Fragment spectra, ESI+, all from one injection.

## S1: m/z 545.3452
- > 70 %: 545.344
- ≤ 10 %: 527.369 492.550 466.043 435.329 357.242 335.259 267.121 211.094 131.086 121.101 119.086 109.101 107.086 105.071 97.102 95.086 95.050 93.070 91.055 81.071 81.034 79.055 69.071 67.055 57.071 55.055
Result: Ion C30H50NaO7+, likely [M+Na]+ of C30H50O7; structure open. Collision energy 27.5.
Peak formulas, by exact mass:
  55.055 C4H7+
  57.071 C4H9+
  67.055 C5H7+
  69.071 C5H9+
  79.055 C6H7+
  81.034 C5H5O+
  81.071 C6H9+
  91.055 C7H7+
  93.070 C7H9+
  95.050 C6H7O+
  95.086 C7H11+
  97.102 C7H13+
  105.071 C8H9+
  107.086 C8H11+
  109.101 C8H13+
  119.086 C9H11+
  121.101 C9H13+
  131.086 C10H11+
  211.094 C9H16NaO4+
  267.121 C12H20NaO5+
  335.259 C21H35O3+
  357.242 C23H33O3+
  545.344 C30H50NaO7+ precursor

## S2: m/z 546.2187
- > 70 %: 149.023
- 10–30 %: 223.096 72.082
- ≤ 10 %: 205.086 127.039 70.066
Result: Tentative composition C24H36NO13+. Collision energy 27.5.
Peak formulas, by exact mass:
  127.039 C6H7O3+
  149.023 C8H5O3+
  205.086 C12H13O3+
  223.096 C12H15O4+

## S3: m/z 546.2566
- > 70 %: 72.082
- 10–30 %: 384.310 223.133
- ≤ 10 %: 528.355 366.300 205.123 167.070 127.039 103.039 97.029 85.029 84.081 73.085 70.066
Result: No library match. No confident formula. Small ions: 127.039 C6H7O3+, 85.029 C4H5O2+. Collision energy 27.5.

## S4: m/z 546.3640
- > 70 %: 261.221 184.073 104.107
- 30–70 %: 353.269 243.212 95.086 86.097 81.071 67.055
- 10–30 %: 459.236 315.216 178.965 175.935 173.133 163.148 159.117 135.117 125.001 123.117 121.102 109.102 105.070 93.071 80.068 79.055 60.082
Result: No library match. No confident formula. Small ions: 173.133 C13H17+, 163.148 C12H19+, 159.117 C12H15+, 135.117 C10H15+, 123.117 C9H15+, 121.102 C9H13+, 105.070 C8H9+, 104.107 C5H14NO+, 95.086 C7H11+, 93.071 C7H9+. Possible markers: 104.107 (choline). Collision energy 27.5.

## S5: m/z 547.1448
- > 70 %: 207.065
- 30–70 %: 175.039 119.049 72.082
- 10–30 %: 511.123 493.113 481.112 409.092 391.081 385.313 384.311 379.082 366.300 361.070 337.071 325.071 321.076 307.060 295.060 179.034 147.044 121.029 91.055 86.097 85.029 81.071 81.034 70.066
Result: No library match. No confident formula. Neutral losses: 2 H2O to 511.123, 3 H2O to 493.113. Small ions: 91.055 C7H7+, 86.097 C5H12N+. Possible markers: 91.055 (benzyl or tropylium). Collision energy 27.5.

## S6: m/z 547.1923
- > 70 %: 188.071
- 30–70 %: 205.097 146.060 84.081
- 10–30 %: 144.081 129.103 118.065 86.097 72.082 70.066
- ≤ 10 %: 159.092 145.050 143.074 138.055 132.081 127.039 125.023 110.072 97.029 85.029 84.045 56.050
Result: Tentative composition C26H31N2O11+. Collision energy 27.5.
Peak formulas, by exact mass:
  56.050 C3H6N+
  70.066 C4H8N+
  72.082 C4H10N+
  84.045 C4H6NO+
  84.081 C5H10N+
  85.029 C4H5O2+
  86.097 C5H12N+
  97.029 C5H5O2+
  118.065 C8H8N+
  125.023 C6H5O3+
  127.039 C6H7O3+
  129.103 C6H13N2O+
  132.081 C9H10N+
  138.055 C7H8NO2+
  144.081 C10H10N+
  145.050 C6H9O4+
  146.060 C9H8NO+
  159.092 C10H11N2+
  188.071 C11H10NO2+
  205.097 C11H13N2O2+

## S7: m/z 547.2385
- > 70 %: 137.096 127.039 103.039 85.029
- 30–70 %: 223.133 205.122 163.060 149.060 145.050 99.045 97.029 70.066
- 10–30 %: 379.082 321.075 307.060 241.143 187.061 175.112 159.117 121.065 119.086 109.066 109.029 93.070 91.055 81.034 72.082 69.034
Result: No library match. No confident formula. Neutral losses: C12H20O10 to 223.133. Small ions: 163.060 C6H11O5+, 159.117 C12H15+, 137.096 C9H13O+, 127.039 C6H7O3+, 121.065 C8H9O+, 119.086 C9H11+, 109.066 C7H9O+, 109.029 C6H5O2+, 103.039 C4H7O3+, 99.045 C5H7O2+, 97.029 C5H5O2+, 93.070 C7H9+, 91.055 C7H7+, 85.029 C4H5O2+, 81.034 C5H5O+. Possible markers: 163.060 (hexose oxonium), 91.055 (benzyl or tropylium). Collision energy 27.5.

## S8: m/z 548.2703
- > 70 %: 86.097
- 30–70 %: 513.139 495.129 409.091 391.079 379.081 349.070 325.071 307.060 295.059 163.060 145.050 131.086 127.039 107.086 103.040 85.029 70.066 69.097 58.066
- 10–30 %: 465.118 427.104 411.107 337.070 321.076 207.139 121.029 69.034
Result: Tentative composition C25H42NO12+. Collision energy 27.5.

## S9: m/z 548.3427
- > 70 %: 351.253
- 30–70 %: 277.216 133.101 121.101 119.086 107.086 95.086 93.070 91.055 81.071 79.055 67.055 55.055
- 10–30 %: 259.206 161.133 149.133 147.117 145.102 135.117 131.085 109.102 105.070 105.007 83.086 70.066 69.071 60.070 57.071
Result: The ion is C27H50NO10+. Collision energy 27.5.
Peak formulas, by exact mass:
  55.055 C4H7+
  57.071 C4H9+
  67.055 C5H7+
  69.071 C5H9+
  79.055 C6H7+
  81.071 C6H9+
  83.086 C6H11+
  91.055 C7H7+
  93.070 C7H9+
  95.086 C7H11+
  105.070 C8H9+
  107.086 C8H11+
  109.102 C8H13+
  119.086 C9H11+
  121.101 C9H13+
  131.085 C10H11+
  133.101 C10H13+
  135.117 C10H15+
  145.102 C11H13+
  147.117 C11H15+
  149.133 C11H17+
  161.133 C12H17+
  259.206 C18H27O+

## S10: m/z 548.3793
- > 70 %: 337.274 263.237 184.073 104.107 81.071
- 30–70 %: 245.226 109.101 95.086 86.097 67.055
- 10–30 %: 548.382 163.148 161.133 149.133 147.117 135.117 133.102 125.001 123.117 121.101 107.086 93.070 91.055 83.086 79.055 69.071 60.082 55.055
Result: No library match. No confident formula. Small ions: 163.148 C12H19+, 161.133 C12H17+, 149.133 C11H17+, 147.117 C11H15+, 135.117 C10H15+, 133.102 C10H13+, 123.117 C9H15+, 121.101 C9H13+, 109.101 C8H13+, 107.086 C8H11+, 104.107 C5H14NO+, 95.086 C7H11+, 93.070 C7H9+, 91.055 C7H7+, 81.071 C6H9+, 79.055 C6H7+. Possible markers: 104.107 (choline). Collision energy 27.5.

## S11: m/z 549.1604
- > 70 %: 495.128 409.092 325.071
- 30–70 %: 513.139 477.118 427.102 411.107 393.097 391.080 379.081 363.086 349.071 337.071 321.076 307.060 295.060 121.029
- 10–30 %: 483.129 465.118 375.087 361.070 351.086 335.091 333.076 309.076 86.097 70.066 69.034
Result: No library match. No confident formula. Small ions: 86.097 C5H12N+. Possible markers: 86.097 (leucine or isoleucine immonium). Collision energy 27.5.

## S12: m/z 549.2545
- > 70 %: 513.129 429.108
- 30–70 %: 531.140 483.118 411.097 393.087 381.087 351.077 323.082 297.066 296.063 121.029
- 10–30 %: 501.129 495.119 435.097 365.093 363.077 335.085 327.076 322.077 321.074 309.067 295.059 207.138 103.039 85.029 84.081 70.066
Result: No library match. No confident formula. Small ions: 103.039 C4H7O3+, 85.029 C4H5O2+, 84.081 C5H10N+. Possible markers: 84.081 (lysine or pipecolate immonium). Collision energy 27.5.

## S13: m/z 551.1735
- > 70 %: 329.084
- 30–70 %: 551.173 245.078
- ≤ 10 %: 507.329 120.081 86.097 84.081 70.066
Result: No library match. No confident formula. Small ions: 120.081 C8H10N+, 70.066 C4H8N+. Collision energy 27.5.

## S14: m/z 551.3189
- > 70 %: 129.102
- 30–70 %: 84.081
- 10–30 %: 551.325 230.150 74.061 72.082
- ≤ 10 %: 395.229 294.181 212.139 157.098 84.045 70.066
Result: Tentative composition C26H43N6O7+. Collision energy 27.5.
Peak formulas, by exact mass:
  70.066 C4H8N+
  72.082 C4H10N+
  74.061 C3H8NO+
  84.045 C4H6NO+
  84.081 C5H10N+
  129.102 C6H13N2O+
  157.098 C7H13N2O2+
  212.139 C10H18N3O2+
  230.150 C10H20N3O3+
  294.181 C15H24N3O3+
  395.229 C19H31N4O5+
  551.325 C26H43N6O7+ precursor

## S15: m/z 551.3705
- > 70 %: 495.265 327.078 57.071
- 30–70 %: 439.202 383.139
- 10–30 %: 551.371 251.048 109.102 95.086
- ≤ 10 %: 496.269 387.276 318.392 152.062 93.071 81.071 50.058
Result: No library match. No confident formula. Small ions: 109.102 C8H13+, 93.071 C7H9+. Collision energy 27.5.

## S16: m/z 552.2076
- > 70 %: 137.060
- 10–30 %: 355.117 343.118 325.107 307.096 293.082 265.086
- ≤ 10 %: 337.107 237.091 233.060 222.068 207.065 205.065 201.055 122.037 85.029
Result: [M+NH4]+ of C26H30O12; a weak lead is Aegineoside, COc1cc(C2Oc3c(OC)cc(C=CC(=O)O)cc3C2CO)ccc1OC1OC(CO)C(O)C(O)C1O or something close to it. Class: 2-arylbenzofuran flavonoids. Collision energy 27.5.
Peak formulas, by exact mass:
  85.029 C4H5O2+
  137.060 C8H9O2+
  201.055 C12H9O3+
  205.065 C15H9O+
  207.065 C11H11O4+
  233.060 C16H9O2+
  237.091 C16H13O2+
  265.086 C17H13O3+
  293.082 C18H13O4+
  325.107 C19H17O5+
  343.118 C19H19O6+

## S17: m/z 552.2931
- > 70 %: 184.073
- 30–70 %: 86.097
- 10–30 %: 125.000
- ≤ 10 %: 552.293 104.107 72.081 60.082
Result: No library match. Candidate ion formulas, none certain: C25H47NO10P+ (score 0.67, explains 74%); C30H43NNaO7+ (score 0.33, explains 71%). Top candidate: [M+H]+ of C25H46NO10P. Under C25H47NO10P+: assigned ions: 184.073 C5H15NO4P+, 125.000 C2H6O4P+, 104.107 C5H14NO+, 86.097 C5H12N+, 72.081 C4H10N+, 60.082 C3H10N+. Collision energy 27.5.

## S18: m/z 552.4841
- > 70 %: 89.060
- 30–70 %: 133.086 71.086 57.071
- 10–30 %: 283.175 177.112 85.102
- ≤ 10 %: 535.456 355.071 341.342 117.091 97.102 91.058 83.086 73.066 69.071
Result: [M+NH4]+ of C30H62O7; a weak lead is CCCCCCCCCCCCCCCCCCOCCOCCOCCOCCOCCOCCO or something close to it. Class: Organooxygen compounds. Collision energy 27.5.
Peak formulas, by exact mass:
  57.071 C4H9+
  69.071 C5H9+
  71.086 C5H11+
  73.066 C4H9O+
  83.086 C6H11+
  85.102 C6H13+
  97.102 C7H13+
  117.091 C6H13O2+
  283.175 C12H27O7+
Possible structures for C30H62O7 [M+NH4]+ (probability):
  CCCCCCCCCCCCCCCCCCOCCOCCOCCOCCOCCOCCO: 0.66
  none of these: 0.34

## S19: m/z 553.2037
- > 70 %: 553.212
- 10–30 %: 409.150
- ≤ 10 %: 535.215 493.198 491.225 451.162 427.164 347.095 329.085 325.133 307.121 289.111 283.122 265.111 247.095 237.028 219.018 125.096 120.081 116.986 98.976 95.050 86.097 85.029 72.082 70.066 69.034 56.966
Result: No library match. No confident formula. Small ions: 125.096 C8H13O+, 120.081 C8H10N+, 95.050 C6H7O+, 86.097 C5H12N+, 85.029 C4H5O2+, 69.034 C4H5O+. Possible markers: 120.081 (phenylalanine immonium), 86.097 (leucine or isoleucine immonium). Collision energy 27.5.
